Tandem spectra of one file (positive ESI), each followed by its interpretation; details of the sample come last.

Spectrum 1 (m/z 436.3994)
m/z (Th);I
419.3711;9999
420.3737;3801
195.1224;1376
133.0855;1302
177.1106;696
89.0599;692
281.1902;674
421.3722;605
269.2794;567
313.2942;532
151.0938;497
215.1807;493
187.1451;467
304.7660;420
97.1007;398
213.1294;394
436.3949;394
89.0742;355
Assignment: Neutral losses: NH3 to 419.3711. Low-mass fragments fit 89.0599 C4H9O2+. Elutes at 483 s.

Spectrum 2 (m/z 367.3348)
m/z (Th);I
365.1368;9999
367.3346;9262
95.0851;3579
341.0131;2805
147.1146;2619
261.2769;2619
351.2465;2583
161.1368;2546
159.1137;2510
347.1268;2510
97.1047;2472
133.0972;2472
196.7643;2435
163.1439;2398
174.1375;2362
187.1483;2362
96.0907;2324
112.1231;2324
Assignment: Low-mass fragments fit 163.1439 C7H19N2O2+, 133.0972 C5H13N2O2+. Elutes at 482 s.

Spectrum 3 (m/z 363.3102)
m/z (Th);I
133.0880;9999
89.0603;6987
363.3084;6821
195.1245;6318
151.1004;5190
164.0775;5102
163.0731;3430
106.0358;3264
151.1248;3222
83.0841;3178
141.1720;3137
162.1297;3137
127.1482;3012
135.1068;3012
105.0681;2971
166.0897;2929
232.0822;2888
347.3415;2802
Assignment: Low-mass fragments fit 162.1297 C11H16N+, 151.1248 C9H15N2+, 127.1482 C9H19+, 89.0603 C4H9O2+. Elutes at 359 s.

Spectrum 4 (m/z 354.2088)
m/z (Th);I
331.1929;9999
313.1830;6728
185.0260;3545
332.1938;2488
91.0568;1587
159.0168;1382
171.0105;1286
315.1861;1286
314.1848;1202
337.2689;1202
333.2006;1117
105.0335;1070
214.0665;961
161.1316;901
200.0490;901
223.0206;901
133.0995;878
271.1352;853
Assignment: Best ion formula, uncertain: C22H28NO3+. Much of the strong signal is not assigned to this ion. Elutes at 351 s.

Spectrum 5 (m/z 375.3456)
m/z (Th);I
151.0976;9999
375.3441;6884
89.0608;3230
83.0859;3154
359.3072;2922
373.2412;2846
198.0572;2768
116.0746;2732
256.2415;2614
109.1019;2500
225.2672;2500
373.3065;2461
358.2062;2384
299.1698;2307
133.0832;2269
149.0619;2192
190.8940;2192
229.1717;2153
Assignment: Low-mass fragments fit 89.0608 C4H9O2+, 83.0859 C6H11+. Elutes at 484 s.

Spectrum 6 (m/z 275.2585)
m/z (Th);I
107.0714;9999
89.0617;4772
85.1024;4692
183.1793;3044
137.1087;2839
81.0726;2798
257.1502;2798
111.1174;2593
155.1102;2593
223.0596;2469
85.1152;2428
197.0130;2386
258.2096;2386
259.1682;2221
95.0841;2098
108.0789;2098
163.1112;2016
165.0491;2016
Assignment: Low-mass fragments fit 89.0617 C4H9O2+, 85.1024 C6H13+. Candidate ion formulas, none certain: C16H35O3+ (31% of fragment height). Elutes at 354 s.

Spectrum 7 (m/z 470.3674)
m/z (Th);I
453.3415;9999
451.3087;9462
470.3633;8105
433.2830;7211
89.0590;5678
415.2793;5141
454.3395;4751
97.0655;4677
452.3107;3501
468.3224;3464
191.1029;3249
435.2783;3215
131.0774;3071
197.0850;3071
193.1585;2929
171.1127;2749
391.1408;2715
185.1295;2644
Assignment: Neutral losses: NH3 to 453.3415. Low-mass fragments fit 89.0590 C4H9O2+. Elutes at 337 s.

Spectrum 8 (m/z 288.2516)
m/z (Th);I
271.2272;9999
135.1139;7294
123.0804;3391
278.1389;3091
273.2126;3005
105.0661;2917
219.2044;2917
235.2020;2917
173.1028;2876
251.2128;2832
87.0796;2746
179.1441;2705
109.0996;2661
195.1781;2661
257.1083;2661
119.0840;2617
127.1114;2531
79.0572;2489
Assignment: Neutral losses: NH3 to 271.2272. Elutes at 351 s.

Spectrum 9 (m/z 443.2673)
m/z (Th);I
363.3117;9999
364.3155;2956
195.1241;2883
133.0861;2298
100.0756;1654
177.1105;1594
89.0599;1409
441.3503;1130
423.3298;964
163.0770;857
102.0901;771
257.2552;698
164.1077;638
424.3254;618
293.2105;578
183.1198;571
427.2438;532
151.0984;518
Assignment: Neutral losses: SO3 to 363.3117. Low-mass fragments fit 89.0599 C4H9O2+. Elutes at 362 s.

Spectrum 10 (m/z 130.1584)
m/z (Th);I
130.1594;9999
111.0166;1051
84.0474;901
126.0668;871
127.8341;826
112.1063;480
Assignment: Best ion formula, uncertain: C8H20N+. A better scan would help confirm this. Elutes at 485 s.

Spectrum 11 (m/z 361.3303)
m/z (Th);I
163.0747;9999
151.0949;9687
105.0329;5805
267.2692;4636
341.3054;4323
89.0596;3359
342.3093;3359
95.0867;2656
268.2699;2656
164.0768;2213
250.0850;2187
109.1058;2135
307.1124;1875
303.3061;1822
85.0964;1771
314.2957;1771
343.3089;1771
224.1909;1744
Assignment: Low-mass fragments fit 95.0867 C7H11+, 89.0596 C4H9O2+. Elutes at 466 s.

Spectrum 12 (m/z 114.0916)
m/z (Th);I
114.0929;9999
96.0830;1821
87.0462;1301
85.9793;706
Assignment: C6H12NO+; most likely C6H11NO as [M+H]+. No structure assigned. Elutes at 321 s.

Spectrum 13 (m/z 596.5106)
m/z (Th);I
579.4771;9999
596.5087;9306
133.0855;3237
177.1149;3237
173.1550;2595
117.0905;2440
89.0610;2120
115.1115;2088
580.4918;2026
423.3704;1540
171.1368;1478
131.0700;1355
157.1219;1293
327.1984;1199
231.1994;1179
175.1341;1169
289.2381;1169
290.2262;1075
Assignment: Low-mass fragments fit 89.0610 C4H9O2+. Elutes at 519 s.

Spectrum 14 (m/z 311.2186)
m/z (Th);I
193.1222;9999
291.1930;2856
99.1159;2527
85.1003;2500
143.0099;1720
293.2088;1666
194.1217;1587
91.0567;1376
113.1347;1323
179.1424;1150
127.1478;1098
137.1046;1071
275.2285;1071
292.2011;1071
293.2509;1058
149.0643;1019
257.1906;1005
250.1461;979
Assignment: Neutral losses: H2O to 293.2088. Low-mass fragments fit 127.1478 C9H19+, 113.1347 C8H17+, 85.1003 C6H13+. Elutes at 346 s.

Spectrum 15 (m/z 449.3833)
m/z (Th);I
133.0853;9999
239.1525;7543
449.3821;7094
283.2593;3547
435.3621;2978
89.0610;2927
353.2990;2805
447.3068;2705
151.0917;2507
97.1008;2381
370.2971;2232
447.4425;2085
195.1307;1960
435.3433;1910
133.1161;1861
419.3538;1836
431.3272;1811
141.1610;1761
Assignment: Low-mass fragments fit 97.1008 C7H13+, 89.0610 C4H9O2+. Elutes at 464 s.

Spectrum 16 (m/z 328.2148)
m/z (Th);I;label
163.0764;9999;C10H11O2+
149.0601;6069;C9H9O2+
119.0497;3008;C8H7O+
231.2328;1819;
295.2241;1772;
248.2577;1603;
293.2144;1489;
326.3454;1301;
105.0363;1263;
163.0986;1140;C7H15O4+
164.0787;1084;
232.2386;1056;
91.0550;1027;C7H7+
127.1123;933;C8H15O+
105.0676;763;
311.2179;763;
146.0581;754;
114.1361;745;
Assignment: Best ion formula, uncertain: C17H30NO5+. Elutes at 342 s.

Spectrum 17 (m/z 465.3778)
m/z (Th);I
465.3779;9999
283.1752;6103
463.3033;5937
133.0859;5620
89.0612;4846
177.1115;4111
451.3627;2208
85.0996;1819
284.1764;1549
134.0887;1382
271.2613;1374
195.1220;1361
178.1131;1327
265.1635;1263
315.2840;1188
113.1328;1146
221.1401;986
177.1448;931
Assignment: Best ion formula, uncertain: C25H53O7+. A better scan would help confirm this. Elutes at 406 s.

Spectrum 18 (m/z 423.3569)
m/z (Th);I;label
320.2955;9999;C21H38NO+
321.2986;2556;
423.3582;1909;C25H47N2O3+ (precursor)
320.3546;351;
322.2992;328;
Assignment: Tentatively CCCCCC=CCC=CCCCCCCCC(=O)NCCC[N+](C)(C)CC(=O)[O-] or a related isomer (C25H46N2O3, [M+H]+). Elutes at 344 s.
Candidates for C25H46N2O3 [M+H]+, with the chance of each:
  CCCCCC=CCC=CCCCCCCCC(=O)NCCC[N+](C)(C)CC(=O)[O-] 0.52
  not listed 0.48

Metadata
Organism or sample type: Homo sapiens
MS platform: maXis
Preparation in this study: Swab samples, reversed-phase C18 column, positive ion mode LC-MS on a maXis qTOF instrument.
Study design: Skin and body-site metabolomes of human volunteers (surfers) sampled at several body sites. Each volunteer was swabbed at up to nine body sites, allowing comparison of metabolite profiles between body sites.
Material: skin swab, foot
Method: C18 column, positive mode, maXis
Title: Surferbiome Morocco
Accession: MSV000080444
